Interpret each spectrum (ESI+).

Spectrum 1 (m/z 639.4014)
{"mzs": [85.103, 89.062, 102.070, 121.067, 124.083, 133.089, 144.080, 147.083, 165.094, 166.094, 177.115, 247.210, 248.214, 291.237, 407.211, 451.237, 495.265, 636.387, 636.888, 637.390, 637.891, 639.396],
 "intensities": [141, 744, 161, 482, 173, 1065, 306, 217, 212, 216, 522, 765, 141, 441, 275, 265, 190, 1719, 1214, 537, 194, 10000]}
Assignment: Fragments with one fitting formula: 85.103 C6H13+. Eluted at 7.0 min.

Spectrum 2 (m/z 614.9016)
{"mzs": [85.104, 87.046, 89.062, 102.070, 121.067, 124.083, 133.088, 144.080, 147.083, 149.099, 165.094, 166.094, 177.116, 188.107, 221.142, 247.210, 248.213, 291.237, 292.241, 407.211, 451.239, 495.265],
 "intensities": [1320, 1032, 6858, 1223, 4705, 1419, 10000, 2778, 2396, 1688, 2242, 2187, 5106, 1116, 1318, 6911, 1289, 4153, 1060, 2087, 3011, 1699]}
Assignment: Fragments with one fitting formula: 89.062 C4H9O2+, 87.046 C4H7O2+. Eluted at 7.0 min.

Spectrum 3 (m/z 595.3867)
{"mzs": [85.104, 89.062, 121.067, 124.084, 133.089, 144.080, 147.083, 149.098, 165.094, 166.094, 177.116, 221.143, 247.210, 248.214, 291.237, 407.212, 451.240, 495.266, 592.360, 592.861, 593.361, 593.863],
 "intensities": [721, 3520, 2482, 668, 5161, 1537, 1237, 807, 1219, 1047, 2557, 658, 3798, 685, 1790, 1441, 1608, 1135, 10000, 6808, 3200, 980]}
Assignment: Ion formula probably C31H56NaO9+. This scan alone may not settle the call. Eluted at 7.0 min.

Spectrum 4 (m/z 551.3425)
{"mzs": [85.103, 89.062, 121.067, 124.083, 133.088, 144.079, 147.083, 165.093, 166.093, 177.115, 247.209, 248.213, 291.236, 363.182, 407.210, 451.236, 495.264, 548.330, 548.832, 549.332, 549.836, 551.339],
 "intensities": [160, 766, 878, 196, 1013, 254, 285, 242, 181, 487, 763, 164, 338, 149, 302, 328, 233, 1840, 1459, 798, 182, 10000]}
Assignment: Fragments with one fitting formula: 89.062 C4H9O2+, 85.103 C6H13+. Eluted at 7.0 min.

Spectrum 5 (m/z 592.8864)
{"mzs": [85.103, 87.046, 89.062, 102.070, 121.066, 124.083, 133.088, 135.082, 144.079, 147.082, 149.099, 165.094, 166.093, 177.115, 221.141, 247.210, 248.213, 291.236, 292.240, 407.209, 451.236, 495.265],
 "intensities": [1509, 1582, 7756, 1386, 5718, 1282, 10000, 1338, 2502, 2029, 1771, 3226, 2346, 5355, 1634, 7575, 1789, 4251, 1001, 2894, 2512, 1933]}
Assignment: Fragments with one fitting formula: 89.062 C4H9O2+, 87.046 C4H7O2+, 85.103 C6H13+. Eluted at 7.0 min.

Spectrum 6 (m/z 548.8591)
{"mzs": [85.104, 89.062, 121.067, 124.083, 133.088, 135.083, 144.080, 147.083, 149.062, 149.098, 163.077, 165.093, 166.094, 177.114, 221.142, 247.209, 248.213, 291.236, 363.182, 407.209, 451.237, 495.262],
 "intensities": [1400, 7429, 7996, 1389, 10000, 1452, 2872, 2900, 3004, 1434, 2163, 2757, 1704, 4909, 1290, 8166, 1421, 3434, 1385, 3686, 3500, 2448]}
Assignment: Fragments with one fitting formula: 89.062 C4H9O2+. Eluted at 7.0 min.

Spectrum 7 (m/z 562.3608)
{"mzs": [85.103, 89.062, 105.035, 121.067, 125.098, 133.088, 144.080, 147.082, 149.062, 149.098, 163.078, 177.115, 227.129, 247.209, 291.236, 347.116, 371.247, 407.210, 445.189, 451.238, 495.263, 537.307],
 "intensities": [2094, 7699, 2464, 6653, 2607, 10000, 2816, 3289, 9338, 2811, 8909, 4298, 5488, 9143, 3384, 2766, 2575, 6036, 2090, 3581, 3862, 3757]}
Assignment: Fragments with one fitting formula: 89.062 C4H9O2+, 85.103 C6H13+. Eluted at 7.0 min.

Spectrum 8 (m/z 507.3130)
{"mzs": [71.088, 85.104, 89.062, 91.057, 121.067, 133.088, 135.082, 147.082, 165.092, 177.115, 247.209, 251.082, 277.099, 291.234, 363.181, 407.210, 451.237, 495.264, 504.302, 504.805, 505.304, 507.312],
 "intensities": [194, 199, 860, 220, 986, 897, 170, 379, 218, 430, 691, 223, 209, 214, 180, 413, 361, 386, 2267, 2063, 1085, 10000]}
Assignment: Fragments with one fitting formula: 89.062 C4H9O2+, 71.088 C5H11+. Eluted at 7.0 min.

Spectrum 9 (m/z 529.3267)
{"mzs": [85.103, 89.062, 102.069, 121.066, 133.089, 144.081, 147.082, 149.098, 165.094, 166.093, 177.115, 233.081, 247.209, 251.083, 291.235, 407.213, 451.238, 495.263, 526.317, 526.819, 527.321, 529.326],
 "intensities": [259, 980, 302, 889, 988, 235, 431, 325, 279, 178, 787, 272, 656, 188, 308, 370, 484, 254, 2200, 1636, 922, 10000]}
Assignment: Ion formula probably C26H51NaO7P+. Another ion of the same compound would help confirm this. Eluted at 7.1 min.

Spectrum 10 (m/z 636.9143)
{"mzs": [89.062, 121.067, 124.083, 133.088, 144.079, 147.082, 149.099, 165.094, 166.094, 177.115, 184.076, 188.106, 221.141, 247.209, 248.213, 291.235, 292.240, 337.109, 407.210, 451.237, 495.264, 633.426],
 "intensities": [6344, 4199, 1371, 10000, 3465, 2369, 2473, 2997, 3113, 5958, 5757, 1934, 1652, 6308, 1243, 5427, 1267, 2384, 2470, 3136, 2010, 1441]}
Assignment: Fragments with one fitting formula: 89.062 C4H9O2+. Eluted at 7.1 min.

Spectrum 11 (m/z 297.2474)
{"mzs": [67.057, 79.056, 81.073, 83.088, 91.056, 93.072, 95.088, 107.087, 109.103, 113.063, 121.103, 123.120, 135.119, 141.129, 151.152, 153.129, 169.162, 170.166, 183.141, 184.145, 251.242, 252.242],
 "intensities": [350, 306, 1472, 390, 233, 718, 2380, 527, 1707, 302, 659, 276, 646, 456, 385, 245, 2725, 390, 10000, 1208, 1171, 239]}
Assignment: Mass differences fit CH2O2 to 251.242. Fragments with one fitting formula: 135.119 C10H15+, 121.103 C9H13+, 109.103 C8H13+, 107.087 C8H11+, 95.088 C7H11+, 93.072 C7H9+. Eluted at 7.1 min.

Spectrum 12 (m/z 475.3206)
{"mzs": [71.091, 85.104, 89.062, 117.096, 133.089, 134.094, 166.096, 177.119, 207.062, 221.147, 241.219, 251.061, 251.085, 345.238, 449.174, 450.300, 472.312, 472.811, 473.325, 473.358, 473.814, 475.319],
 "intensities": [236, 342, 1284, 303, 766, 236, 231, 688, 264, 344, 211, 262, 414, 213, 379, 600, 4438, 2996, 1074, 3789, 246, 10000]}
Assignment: Ion formula probably C27H43N2O5+. The call may need more than this one scan. Some main peaks are unassigned, so the spectrum may be mixed. Eluted at 7.3 min.

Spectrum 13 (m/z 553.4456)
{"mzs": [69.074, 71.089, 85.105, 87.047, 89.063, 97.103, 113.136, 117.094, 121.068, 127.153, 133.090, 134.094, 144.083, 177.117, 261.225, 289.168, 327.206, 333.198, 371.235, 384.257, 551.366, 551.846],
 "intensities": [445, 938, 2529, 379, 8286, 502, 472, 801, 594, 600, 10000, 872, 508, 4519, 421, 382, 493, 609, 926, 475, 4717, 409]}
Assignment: Ion formula probably C28H61N2O8+. Another ion of the same compound would help confirm this. Eluted at 7.3 min.

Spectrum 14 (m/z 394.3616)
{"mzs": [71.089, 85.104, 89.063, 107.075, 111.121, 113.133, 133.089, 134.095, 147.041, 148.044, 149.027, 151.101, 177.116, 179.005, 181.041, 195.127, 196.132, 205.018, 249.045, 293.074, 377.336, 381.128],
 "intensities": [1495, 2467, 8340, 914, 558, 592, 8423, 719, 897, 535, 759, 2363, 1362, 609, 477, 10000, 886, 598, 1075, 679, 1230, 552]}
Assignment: Mass differences fit NH3 to 377.336. Fragments with one fitting formula: 113.133 C8H17+. Eluted at 7.5 min.

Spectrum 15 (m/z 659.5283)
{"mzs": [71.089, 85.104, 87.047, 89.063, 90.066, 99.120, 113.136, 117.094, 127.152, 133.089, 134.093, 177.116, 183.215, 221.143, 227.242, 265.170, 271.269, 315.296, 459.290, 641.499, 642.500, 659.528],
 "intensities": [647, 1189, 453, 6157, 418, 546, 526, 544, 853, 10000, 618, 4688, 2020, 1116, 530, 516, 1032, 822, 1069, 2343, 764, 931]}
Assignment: Ion formula probably C39H72NaO6+. The call may need more than this one scan. Some main peaks are unassigned, so the spectrum may be mixed. Eluted at 7.6 min.

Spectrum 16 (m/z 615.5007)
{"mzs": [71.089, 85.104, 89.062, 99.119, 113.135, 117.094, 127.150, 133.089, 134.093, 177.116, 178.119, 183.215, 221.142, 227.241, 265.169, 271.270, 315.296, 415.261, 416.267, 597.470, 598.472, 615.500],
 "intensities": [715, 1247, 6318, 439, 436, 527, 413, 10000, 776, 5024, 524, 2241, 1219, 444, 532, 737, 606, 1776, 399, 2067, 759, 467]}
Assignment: Ion formula probably C37H68NaO5+. The call may need more than this one scan. Some main peaks are unassigned, so the spectrum may be mixed. Eluted at 7.6 min.

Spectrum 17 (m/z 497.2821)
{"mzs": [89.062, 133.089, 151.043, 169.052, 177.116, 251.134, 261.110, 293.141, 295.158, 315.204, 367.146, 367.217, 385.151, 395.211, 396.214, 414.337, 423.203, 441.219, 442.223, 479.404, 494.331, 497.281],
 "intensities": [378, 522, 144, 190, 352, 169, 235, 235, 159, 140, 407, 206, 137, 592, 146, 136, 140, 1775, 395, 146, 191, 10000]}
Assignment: Mass differences fit C4H8 to 441.219. Fragments with one fitting formula: 89.062 C4H9O2+. Eluted at 7.7 min.

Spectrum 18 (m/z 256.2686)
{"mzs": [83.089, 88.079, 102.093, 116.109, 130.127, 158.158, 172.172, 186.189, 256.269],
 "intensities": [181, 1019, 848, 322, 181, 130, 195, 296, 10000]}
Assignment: Fragments with one fitting formula: 116.109 C6H14NO+, 102.093 C5H12NO+. Eluted at 7.8 min.

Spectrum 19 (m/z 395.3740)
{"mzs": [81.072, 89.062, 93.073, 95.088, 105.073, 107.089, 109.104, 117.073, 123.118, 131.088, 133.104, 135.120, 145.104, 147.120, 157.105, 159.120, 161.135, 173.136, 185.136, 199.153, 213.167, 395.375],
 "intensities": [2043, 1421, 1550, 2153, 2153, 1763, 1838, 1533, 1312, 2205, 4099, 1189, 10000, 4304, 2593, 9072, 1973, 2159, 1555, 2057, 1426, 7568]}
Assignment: Fragments with one fitting formula: 123.118 C9H15+, 81.072 C6H9+. Eluted at 7.8 min.

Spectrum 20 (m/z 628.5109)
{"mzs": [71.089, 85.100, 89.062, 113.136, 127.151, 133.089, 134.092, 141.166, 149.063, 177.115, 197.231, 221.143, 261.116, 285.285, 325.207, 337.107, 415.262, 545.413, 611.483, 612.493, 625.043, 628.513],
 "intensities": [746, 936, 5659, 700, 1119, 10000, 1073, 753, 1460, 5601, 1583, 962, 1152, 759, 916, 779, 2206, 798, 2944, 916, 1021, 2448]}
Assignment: Mass differences fit NH3 to 611.483. Fragments with one fitting formula: 141.166 C10H21+, 89.062 C4H9O2+, 85.100 C6H13+. Eluted at 7.8 min.

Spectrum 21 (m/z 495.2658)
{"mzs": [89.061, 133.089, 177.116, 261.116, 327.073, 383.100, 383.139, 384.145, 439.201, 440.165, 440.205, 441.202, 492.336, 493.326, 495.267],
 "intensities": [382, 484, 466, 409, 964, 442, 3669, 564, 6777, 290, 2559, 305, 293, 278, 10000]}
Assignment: Ion formula C30H40O4P+; adduct and structure open. This scan alone may not settle the call. (p = 0.96). Eluted at 8.0 min.
Assigned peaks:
  m/z 383.139 C22H24O4P+ loss of C8H16
  m/z 439.201 C26H32O4P+ loss of C4H8
  m/z 495.267 precursor

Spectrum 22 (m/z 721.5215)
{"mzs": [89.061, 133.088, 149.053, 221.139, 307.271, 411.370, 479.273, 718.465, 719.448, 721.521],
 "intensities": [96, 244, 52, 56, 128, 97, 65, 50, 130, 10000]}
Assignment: Ion formula probably C40H74NaO9+. Another ion of the same compound would help confirm this. Eluted at 8.0 min.

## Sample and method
Organism: Homo sapiens
Acquired on: maXis
Study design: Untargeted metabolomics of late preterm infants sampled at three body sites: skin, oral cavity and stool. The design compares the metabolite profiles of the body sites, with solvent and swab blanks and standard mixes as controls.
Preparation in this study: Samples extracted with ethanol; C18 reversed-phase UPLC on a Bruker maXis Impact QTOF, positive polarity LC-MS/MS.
Material: oral cavity swab
Method: C18 RP-UPLC maXis Impact positive mode
Clinical group: healthy late preterm infant
Repository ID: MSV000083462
